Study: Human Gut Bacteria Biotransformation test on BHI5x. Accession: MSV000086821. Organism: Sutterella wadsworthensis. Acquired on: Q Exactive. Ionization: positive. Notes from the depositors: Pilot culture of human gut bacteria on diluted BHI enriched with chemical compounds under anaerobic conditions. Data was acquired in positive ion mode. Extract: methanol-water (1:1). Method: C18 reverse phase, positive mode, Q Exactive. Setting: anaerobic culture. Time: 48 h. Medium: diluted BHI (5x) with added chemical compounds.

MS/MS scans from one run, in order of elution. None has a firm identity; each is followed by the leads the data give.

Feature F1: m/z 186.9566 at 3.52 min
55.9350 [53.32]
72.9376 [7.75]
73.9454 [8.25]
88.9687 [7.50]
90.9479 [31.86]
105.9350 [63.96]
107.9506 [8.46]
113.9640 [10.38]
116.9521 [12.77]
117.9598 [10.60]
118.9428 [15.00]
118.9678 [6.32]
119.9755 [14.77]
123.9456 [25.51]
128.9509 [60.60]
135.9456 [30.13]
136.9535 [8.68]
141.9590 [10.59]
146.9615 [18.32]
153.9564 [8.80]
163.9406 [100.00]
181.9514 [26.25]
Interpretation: Likely inorganic or metal-containing ion.

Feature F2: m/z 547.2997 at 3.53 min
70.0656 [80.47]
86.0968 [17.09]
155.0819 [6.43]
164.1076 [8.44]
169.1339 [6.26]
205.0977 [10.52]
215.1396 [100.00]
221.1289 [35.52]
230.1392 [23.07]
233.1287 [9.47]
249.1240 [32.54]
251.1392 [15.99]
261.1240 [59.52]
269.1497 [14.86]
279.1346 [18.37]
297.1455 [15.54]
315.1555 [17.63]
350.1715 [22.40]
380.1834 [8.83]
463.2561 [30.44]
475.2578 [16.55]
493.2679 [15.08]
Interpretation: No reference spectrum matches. No confident formula. Neutral losses: 3 H2O to 493.2679. Small ions: 169.1339 C9H17N2O+, 164.1076 C10H14NO+, 155.0819 C7H11N2O2+, 86.0968 C5H12N+, 70.0656 C4H8N+. Commonly read as 86.0968 (leucine or isoleucine immonium), 70.0656 (proline immonium), though other structures fit.

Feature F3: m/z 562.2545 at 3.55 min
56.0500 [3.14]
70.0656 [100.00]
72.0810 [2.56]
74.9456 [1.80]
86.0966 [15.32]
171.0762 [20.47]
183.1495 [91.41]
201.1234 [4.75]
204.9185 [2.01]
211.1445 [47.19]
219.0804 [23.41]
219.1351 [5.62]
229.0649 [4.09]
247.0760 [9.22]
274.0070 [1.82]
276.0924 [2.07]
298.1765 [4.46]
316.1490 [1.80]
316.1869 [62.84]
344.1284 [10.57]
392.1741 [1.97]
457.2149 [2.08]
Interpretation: Ion C23H40N5O9S+, likely [M+H]+ of C23H39N5O9S; structure open. Likely class: Polypeptides.
Fragment ions: 70.0656 = C4H8N+; 86.0966 = C5H12N+; 171.0762 = C7H11N2O3+; 183.1495 = C10H19N2O+; 201.1234 = C9H17N2O3+; 211.1445 = C11H19N2O2+; 219.1351 = C9H19N2O4+; 298.1765 = C14H24N3O4+; 316.1869 = C14H26N3O5+; 344.1284 = C14H22N3O5S+
Ranked candidates for C23H39N5O9S [M+H]+: 0.11 CSCCC(NC(=O)C(N)CC(=O)O)C(=O)N1CCCC1C(=O)NC(CC(C)C)C(=O)NC(CO)C(=O)O (in silico); 0.89 something else

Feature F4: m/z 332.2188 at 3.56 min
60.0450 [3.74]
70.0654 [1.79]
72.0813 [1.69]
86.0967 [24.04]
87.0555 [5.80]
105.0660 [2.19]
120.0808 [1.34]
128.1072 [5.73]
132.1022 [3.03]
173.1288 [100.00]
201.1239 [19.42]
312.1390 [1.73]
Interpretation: [M+H]+ of C15H29N3O5; a weak lead is Ser-Ile-Leu, CCC(C)C(NC(=O)C(N)CO)C(=O)NC(CC(C)C)C(=O)O or something close to it. Likely class: Carboxylic acids and derivatives.
Fragment ions: 86.0967 = C5H12N+; 87.0555 = C3H7N2O+; 128.1072 = C7H14NO+; 173.1288 = C8H17N2O2+; 201.1239 = C9H17N2O3+
Ranked candidates for C15H29N3O5 [M+H]+: 0.16 Ser-Ile-Ile, CCC(C)C(NC(=O)C(NC(=O)C(N)CO)C(C)CC)C(=O)O; 0.10 Ser-Ile-Leu, CCC(C)C(NC(=O)C(N)CO)C(=O)NC(CC(C)C)C(=O)O; 0.04 Ser-Leu-Leu, CC(C)CC(NC(=O)C(CC(C)C)NC(=O)C(N)CO)C(=O)O; 0.04 Ser-Leu-Ile, CCC(C)C(NC(=O)C(CC(C)C)NC(=O)C(N)CO)C(=O)O; 0.66 something else

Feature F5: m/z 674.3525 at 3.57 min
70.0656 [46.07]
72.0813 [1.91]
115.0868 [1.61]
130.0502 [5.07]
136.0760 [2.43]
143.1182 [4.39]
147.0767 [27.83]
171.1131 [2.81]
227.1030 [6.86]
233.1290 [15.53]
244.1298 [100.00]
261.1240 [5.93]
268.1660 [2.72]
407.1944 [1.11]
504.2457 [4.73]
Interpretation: [M+H]+ of C32H47N7O9; a weak lead is CC(N)C(=O)NC(C(=O)N1CCCC1C(=O)NC(Cc1ccc(O)cc1)C(=O)N1CCCC1C(=O)NC(CCC(N)=O)C(=O)O)C(C)C or something close to it. Likely class: Carboxylic acids and derivatives.
Fragment ions: 70.0656 = C4H8N+; 130.0502 = C5H8NO3+; 143.1182 = C7H15N2O+; 147.0767 = C5H11N2O3+; 227.1030 = C10H15N2O4+; 233.1290 = C13H17N2O2+; 244.1298 = C10H18N3O4+; 261.1240 = C14H17N2O3+; 504.2457 = C24H34N5O7+
Ranked candidates for C32H47N7O9 [M+H]+: 0.47 CC(N)C(=O)NC(C(=O)N1CCCC1C(=O)NC(Cc1ccc(O)cc1)C(=O)N1CCCC1C(=O)NC(CCC(N)=O)C(=O)O)C(C)C; 0.53 something else

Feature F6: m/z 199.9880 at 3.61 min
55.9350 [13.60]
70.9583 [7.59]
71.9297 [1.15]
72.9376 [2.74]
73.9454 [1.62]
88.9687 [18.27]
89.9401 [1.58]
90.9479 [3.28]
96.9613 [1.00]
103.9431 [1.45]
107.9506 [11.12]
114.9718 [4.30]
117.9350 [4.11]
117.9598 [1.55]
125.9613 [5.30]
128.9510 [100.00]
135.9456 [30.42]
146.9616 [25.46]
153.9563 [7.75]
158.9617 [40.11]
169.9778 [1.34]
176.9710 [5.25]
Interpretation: Likely inorganic or metal-containing ion.

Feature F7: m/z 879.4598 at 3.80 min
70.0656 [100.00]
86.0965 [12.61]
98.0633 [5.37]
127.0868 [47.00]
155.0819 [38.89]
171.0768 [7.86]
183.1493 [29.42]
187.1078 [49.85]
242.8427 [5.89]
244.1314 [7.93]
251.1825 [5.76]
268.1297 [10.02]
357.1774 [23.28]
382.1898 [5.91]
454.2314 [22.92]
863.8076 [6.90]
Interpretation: Best ion formula, uncertain: C39H63N10O13+.
Fragment ions: 70.0656 = C4H8N+; 86.0965 = C5H12N+; 127.0868 = C6H11N2O+; 155.0819 = C7H11N2O2+; 171.0768 = C7H11N2O3+; 183.1493 = C10H19N2O+; 187.1078 = C8H15N2O3+; 244.1314 = C11H14N7+; 251.1825 = C8H23N6O3+; 268.1297 = C12H18N3O4+; 357.1774 = C15H25N4O6+

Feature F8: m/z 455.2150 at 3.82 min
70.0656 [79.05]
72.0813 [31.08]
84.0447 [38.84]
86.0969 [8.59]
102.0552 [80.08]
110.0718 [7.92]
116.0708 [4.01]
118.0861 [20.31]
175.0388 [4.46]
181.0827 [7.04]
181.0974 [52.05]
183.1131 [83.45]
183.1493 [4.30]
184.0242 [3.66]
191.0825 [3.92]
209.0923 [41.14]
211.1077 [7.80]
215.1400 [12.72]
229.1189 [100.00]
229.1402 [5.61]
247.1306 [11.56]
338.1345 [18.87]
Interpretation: Ion C20H31N4O8+, likely [M+H]+ of C20H30N4O8; structure open. Likely class: Polypeptides.
Fragment ions: 70.0656 = C4H8N+; 72.0813 = C4H10N+; 84.0447 = C4H6NO+; 86.0969 = C5H12N+; 102.0552 = C4H8NO2+; 110.0718 = C5H8N3+; 116.0708 = C5H10NO2+; 118.0861 = C5H12NO2+; 175.0388 = C10H7O3+; 181.0827 = C5H13N2O5+; 181.0974 = C9H13N2O2+; 183.1131 = C9H15N2O2+; 183.1493 = C10H19N2O+; 209.0923 = C10H13N2O3+; 211.1077 = C10H15N2O3+; 215.1400 = C10H19N2O3+; 229.1189 = C10H17N2O4+; 338.1345 = C15H20N3O6+
Ranked candidates for C20H32N4O9 [M+H-H2O]+: 0.10 CC(C)C(NC(=O)C(CCC(=O)O)NC(=O)C1CCCN1C(=O)C(N)CCC(=O)O)C(=O)O (in silico); 0.90 something else

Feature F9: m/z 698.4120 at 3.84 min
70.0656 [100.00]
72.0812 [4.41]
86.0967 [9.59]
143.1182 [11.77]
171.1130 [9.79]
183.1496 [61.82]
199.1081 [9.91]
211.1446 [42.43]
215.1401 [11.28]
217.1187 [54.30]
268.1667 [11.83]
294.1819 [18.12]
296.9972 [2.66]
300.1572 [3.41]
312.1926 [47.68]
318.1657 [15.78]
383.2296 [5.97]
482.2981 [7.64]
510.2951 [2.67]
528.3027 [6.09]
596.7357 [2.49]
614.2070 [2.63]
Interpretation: Ion C32H56N7O10+, likely [M+H]+ of C32H55N7O10; structure open.
Fragment ions: 70.0656 = C4H8N+; 72.0812 = C4H10N+; 86.0967 = C5H12N+; 143.1182 = C7H15N2O+; 171.1130 = C8H15N2O2+; 183.1496 = C10H19N2O+; 199.1081 = C9H15N2O3+; 211.1446 = C11H19N2O2+; 215.1401 = C10H19N2O3+; 217.1187 = C9H17N2O4+; 268.1667 = C13H22N3O3+; 294.1819 = C15H24N3O3+; 312.1926 = C15H26N3O4+; 318.1657 = C13H24N3O6+; 383.2296 = C18H31N4O5+; 528.3027 = C24H42N5O8+

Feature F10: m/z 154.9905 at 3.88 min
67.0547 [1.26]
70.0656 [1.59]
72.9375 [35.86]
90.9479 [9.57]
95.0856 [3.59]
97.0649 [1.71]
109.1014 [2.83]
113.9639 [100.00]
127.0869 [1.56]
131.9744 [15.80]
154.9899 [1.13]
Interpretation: Likely inorganic or metal-containing ion.

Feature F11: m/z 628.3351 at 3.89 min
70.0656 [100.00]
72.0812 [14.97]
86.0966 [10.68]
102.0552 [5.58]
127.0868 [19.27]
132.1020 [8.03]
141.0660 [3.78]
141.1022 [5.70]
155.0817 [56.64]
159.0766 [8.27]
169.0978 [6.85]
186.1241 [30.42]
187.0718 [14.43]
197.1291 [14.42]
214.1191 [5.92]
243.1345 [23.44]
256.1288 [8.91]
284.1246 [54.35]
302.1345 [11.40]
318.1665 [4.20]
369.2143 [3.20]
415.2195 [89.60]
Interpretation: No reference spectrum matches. Formula candidates: C32H46N5O8+ (97% of fragment height). Small ions: 169.0978 C8H13N2O2+, 159.0766 C6H11N2O3+, 155.0817 C7H11N2O2+, 141.1022 C7H13N2O+, 132.1020 C6H14NO2+, 127.0868 C6H11N2O+, 102.0552 C4H8NO2+, 86.0966 C5H12N+, 72.0812 C4H10N+, 70.0656 C4H8N+. Commonly read as 70.0656 (proline immonium), though other structures fit.

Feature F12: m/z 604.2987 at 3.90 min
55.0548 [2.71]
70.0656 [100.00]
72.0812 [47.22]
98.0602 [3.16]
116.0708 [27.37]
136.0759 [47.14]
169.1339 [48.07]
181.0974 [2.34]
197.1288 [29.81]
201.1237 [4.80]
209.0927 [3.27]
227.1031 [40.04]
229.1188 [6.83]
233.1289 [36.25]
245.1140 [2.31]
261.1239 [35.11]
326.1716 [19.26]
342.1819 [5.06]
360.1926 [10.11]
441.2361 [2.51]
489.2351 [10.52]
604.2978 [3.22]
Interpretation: [M+H]+ of C29H41N5O9; a weak lead is beta-casochemotide-1, CC(C)C(NC(=O)C1CCCN1C(=O)C(N)Cc1ccc(O)cc1)C(=O)NC(CCC(=O)O)C(=O)N1CCCC1C(=O)O or something close to it. Likely class: Polypeptides.
Fragment ions: 70.0656 = C4H8N+; 72.0812 = C4H10N+; 116.0708 = C5H10NO2+; 136.0759 = C8H10NO+; 169.1339 = C9H17N2O+; 197.1288 = C10H17N2O2+; 201.1237 = C9H17N2O3+; 227.1031 = C10H15N2O4+; 229.1188 = C10H17N2O4+; 233.1289 = C13H17N2O2+; 261.1239 = C14H17N2O3+; 326.1716 = C15H24N3O5+; 342.1819 = C19H24N3O3+; 360.1926 = C19H26N3O4+; 489.2351 = C24H33N4O7+; 604.2978 = precursor
Ranked candidates for C29H41N5O9 [M+H]+: 0.52 beta-casochemotide-1, CC(C)C(NC(=O)C1CCCN1C(=O)C(N)Cc1ccc(O)cc1)C(=O)NC(CCC(=O)O)C(=O)N1CCCC1C(=O)O; 0.48 something else

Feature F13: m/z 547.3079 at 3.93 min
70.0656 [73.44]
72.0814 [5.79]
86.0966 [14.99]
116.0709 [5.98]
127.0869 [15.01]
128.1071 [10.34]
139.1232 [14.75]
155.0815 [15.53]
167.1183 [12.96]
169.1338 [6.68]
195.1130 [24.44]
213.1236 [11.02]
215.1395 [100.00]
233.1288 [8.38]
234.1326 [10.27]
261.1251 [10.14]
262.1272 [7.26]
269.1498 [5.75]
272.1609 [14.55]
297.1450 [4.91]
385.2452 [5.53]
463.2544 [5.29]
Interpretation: Best ion formula, uncertain: C23H43N6O9+. This ion alone may not settle the call.
Fragment ions: 70.0656 = C4H8N+; 72.0814 = C4H10N+; 86.0966 = C5H12N+; 116.0709 = C5H10NO2+; 127.0869 = C6H11N2O+; 128.1071 = C7H14NO+; 139.1232 = C8H15N2+; 155.0815 = C7H11N2O2+; 167.1183 = C9H15N2O+; 169.1338 = C9H17N2O+; 195.1130 = C10H15N2O2+; 213.1236 = C10H17N2O3+; 215.1395 = C10H19N2O3+; 233.1288 = C13H17N2O2+; 269.1498 = C13H21N2O4+; 272.1609 = C12H22N3O4+; 297.1450 = C14H21N2O5+; 385.2452 = C18H33N4O5+

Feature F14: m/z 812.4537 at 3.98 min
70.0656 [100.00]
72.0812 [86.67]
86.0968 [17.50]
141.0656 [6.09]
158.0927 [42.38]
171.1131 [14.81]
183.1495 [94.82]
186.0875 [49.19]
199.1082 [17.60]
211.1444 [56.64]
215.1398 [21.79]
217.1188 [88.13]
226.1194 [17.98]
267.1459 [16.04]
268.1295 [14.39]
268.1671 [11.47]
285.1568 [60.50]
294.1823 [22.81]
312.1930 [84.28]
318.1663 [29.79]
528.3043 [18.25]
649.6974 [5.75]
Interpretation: Best ion formula, uncertain: C36H62N9O12+.
Fragment ions: 70.0656 = C4H8N+; 72.0812 = C4H10N+; 86.0968 = C5H12N+; 141.0656 = C6H9N2O2+; 158.0927 = C6H12N3O2+; 171.1131 = C8H15N2O2+; 183.1495 = C10H19N2O+; 186.0875 = C7H12N3O3+; 199.1082 = C9H15N2O3+; 211.1444 = C11H19N2O2+; 215.1398 = C10H19N2O3+; 217.1188 = C9H17N2O4+; 226.1194 = C10H16N3O3+; 267.1459 = C12H19N4O3+; 268.1295 = C12H18N3O4+; 268.1671 = C15H24O4+•; 294.1823 = C15H24N3O3+; 318.1663 = C13H24N3O6+

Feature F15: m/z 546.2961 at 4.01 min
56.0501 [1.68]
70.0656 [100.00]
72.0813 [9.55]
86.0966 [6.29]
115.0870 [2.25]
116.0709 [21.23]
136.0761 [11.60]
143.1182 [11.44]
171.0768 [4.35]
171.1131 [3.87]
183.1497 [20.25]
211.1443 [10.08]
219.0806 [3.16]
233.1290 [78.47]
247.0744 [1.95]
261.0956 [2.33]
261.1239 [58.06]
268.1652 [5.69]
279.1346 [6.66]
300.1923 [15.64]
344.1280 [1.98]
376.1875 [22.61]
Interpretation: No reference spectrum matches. No confident formula. Small ions: 143.1182 C7H15N2O+, 136.0761 C8H10NO+, 116.0709 C5H10NO2+, 86.0966 C5H12N+, 72.0813 C4H10N+, 70.0656 C4H8N+. Commonly read as 70.0656 (proline immonium), though other structures fit.
